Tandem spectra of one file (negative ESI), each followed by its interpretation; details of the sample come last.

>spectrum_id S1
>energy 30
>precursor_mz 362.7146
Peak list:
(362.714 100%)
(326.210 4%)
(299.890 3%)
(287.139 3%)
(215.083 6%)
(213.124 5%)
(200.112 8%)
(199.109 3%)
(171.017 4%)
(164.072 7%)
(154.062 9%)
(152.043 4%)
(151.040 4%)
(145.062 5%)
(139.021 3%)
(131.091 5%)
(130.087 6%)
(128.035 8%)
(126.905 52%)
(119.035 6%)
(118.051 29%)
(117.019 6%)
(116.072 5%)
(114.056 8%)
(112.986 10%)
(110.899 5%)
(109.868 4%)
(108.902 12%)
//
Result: Reads as inorganic or metal-containing ion. A better scan would help confirm this. It comes off at 0.6 min.

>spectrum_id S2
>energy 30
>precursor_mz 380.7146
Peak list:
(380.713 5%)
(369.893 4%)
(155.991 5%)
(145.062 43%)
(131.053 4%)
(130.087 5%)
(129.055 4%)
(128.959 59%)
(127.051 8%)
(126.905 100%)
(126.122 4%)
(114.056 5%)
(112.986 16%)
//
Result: Reads as inorganic or metal-containing ion. It comes off at 0.6 min.

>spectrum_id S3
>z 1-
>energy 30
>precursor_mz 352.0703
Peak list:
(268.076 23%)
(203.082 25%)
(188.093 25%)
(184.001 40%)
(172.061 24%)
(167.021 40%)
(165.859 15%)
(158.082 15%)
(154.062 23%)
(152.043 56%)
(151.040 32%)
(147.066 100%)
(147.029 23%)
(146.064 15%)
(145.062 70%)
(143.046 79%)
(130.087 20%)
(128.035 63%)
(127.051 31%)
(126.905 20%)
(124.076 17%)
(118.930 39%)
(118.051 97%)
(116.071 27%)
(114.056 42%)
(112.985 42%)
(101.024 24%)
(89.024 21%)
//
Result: Formula: undetermined. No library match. It comes off at 0.6 min.

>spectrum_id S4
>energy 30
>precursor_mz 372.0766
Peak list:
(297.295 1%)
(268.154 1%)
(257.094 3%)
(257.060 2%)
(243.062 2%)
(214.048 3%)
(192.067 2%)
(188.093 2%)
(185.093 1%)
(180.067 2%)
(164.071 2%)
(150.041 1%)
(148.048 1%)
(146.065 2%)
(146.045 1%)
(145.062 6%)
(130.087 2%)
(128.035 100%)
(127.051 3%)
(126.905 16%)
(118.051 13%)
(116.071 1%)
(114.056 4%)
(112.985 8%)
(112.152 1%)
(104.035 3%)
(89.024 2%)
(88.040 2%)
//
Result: Tentative composition C15H18NO8S-. It comes off at 0.6 min.

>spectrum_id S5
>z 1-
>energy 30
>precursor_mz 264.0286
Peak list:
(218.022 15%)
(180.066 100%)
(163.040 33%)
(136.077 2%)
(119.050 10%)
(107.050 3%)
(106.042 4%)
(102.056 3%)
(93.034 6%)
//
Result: Mass differences fit CH2O2 to 218.022. Tentative formulas, best first: C9H11ClNO6- (100% of fragment height). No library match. It comes off at 0.6 min.

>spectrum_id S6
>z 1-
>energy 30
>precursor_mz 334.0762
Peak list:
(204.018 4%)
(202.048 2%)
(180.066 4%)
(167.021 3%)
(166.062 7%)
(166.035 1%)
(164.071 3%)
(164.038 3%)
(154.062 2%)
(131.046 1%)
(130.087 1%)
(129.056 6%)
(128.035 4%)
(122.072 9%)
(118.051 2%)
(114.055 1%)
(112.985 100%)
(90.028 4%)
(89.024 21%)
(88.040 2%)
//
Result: Tentative composition C10H17NNaO10-. Another ion of the same compound would help confirm this. It comes off at 0.6 min.

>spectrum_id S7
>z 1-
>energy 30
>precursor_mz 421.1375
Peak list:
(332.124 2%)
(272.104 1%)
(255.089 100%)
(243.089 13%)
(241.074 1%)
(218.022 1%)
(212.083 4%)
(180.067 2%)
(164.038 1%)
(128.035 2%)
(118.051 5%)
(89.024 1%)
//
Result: Assigned ions: 212.083 C12H10N3O-, 118.051 C4H8NO3-. Tentative composition C18H21N4O8-. Likely class: Pteridines and derivatives. It comes off at 0.7 min.

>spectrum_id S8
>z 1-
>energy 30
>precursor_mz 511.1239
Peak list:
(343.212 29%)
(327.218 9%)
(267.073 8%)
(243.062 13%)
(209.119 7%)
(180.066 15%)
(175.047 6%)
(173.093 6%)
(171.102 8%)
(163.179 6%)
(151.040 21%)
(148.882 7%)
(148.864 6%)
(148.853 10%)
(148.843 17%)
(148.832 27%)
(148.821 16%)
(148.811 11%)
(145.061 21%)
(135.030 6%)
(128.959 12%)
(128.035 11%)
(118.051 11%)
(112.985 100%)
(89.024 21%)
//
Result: Tentative composition C20H28ClO13-. Another ion of the same compound would help confirm this. Some main peaks are unassigned, so the spectrum may be mixed. It comes off at 0.7 min.

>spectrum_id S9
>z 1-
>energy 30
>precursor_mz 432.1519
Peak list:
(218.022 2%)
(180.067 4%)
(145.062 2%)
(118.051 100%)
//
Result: Assigned ions: 180.067 C9H10NO3-, 118.051 C4H8NO3-. Tentative composition C18H26NO11-. It comes off at 0.7 min.

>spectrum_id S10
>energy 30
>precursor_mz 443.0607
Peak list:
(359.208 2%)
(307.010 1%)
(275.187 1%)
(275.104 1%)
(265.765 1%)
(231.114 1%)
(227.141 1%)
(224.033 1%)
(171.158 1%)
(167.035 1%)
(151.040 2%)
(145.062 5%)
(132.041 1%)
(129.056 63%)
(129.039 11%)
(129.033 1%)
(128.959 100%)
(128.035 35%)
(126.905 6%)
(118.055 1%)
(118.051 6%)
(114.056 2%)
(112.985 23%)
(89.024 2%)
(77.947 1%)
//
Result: Formula: undetermined. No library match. It comes off at 0.7 min.

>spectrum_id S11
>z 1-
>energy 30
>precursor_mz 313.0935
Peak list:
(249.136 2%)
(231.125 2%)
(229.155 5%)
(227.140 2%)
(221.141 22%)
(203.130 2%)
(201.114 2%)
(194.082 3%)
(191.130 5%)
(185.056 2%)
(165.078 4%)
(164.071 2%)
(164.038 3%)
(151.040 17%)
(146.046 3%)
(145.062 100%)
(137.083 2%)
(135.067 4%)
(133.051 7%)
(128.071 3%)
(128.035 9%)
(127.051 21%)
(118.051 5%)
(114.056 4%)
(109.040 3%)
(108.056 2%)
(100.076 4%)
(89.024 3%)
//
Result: Mass differences fit C6H10O5 to 151.040. Composition C14H17O8-; not identified further. Another ion of the same compound would help confirm this. Some main peaks are unassigned, so the spectrum may be mixed. It comes off at 0.7 min.

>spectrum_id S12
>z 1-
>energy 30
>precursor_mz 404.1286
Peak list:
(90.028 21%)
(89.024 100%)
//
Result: Tentative composition C17H23O11-. The selected precursor is its M+1 isotope peak. It comes off at 0.7 min.

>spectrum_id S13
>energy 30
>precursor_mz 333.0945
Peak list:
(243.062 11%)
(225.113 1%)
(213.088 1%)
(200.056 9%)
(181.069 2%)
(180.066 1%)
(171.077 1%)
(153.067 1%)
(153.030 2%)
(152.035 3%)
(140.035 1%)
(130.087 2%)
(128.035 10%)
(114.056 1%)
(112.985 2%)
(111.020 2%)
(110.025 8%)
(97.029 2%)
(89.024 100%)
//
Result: Fragments: 243.062 C9H11N2O6-, 200.056 C8H10NO5-, 128.035 C5H6NO3-, 110.025 C5H4NO2-, 89.024 C3H5O3-. Tentative composition C12H17N2O9-. It comes off at 0.7 min.

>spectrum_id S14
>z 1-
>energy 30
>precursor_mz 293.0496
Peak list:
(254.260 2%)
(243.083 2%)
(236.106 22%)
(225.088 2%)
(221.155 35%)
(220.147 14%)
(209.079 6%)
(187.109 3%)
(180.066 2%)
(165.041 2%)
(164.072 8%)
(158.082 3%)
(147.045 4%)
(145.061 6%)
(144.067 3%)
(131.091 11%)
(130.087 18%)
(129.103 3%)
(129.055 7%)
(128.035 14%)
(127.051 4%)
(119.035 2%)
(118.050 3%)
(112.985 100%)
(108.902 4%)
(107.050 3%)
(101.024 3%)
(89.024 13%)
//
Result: Mass differences fit C6H12O6 to 112.985. Formula: undetermined. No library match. The spectrum may be mixed. It comes off at 0.7 min.

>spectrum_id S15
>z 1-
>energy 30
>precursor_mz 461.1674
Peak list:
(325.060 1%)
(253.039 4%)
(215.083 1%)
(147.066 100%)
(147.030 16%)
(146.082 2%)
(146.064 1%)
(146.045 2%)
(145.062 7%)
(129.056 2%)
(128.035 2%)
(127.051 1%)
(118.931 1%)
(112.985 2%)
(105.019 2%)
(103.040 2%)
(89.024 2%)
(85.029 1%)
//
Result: Peaks explained: 147.066 C6H11O4-, 147.030 C5H7O5-. Tentatively CCC(C)(O)C(O)C(=O)OCc1ccc(OC2OC(CO)C(O)C(O)C2O)cc1 or a related isomer (C19H28O10, [M+HCOO]-). It comes off at 0.7 min.
Structure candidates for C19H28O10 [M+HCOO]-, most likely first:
CCC(C)(O)C(O)C(=O)OCc1ccc(OC2OC(CO)C(O)C(O)C2O)cc1 (0.19)
not listed (0.81)

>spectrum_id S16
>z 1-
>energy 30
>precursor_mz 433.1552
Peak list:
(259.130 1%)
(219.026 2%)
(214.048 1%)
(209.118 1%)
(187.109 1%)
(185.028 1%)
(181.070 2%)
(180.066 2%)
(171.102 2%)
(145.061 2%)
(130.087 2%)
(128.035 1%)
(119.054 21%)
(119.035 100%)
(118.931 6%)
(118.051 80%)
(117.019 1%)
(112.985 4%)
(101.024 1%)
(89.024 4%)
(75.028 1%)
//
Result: Tentative formulas, best first: C20H25N4O5S- (88% of fragment height). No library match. It comes off at 0.7 min.

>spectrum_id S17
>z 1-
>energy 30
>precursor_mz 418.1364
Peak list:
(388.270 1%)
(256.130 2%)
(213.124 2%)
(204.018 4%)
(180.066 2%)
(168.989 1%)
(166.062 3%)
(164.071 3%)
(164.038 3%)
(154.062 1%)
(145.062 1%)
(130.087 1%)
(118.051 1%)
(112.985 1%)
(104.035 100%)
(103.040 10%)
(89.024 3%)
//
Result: Formula: undetermined. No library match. It comes off at 0.7 min.

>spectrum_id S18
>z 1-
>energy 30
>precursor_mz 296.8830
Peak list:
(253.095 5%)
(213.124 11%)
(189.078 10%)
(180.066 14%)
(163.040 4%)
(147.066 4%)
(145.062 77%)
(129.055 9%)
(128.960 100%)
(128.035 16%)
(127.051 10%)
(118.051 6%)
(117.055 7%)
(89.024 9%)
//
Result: Formula: undetermined. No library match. It comes off at 0.7 min.

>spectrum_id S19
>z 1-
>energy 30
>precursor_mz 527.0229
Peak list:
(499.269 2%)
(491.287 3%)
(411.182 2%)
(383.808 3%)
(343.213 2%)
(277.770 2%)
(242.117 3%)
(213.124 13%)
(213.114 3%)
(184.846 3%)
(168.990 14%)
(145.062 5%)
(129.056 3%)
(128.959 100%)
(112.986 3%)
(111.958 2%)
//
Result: Reads as inorganic or metal-containing ion. It comes off at 0.7 min.

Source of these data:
Source: Helicoverpa armigera
Instrument: Thermo Fusion Tribrid Orbitrap
Study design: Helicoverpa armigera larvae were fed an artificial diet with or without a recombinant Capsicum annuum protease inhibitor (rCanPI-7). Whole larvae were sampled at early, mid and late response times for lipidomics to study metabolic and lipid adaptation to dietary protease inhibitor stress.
Run details: material: whole larvae; method: negative mode; time: late response (48 h); medium: artificial diet; treatment: artificial diet (control)
Title: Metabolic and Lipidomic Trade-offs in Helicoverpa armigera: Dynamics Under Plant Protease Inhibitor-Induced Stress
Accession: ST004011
